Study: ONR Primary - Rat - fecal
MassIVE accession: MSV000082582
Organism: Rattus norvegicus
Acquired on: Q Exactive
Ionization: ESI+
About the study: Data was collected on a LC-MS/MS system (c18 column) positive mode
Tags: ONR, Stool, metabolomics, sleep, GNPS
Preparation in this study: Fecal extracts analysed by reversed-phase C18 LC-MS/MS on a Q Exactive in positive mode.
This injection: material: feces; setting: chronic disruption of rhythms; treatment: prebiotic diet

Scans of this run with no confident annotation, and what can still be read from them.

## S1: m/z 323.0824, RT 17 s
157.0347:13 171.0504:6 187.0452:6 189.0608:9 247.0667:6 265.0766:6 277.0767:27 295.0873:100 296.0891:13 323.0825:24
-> Losses from the precursor: CO to 295.0873, CH2O2 to 277.0767.

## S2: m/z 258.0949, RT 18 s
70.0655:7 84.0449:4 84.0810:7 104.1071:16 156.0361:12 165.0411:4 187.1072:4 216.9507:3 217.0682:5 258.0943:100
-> Best ion formula, uncertain: C9H17NNaO6+. Another ion of the same compound would help confirm this. Confidence 0.53.
Peak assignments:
- 258.0943 C9H17NNaO6+ precursor
- 217.0682 C7H14NaO6+ (C2H3N lost)
- 104.1071 C5H14NO+ (C4H3NaO5 lost)
- 84.0810 C5H10N+ (C4H7NaO6 lost)
- 84.0449 C4H6NO+ (C5H11NaO5 lost)
- 70.0655 C4H8N+ (C5H9NaO6 lost)

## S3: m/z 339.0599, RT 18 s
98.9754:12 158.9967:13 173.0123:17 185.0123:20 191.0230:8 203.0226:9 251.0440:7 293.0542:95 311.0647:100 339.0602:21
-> Reads as metal adduct ion. Confidence 0.72.
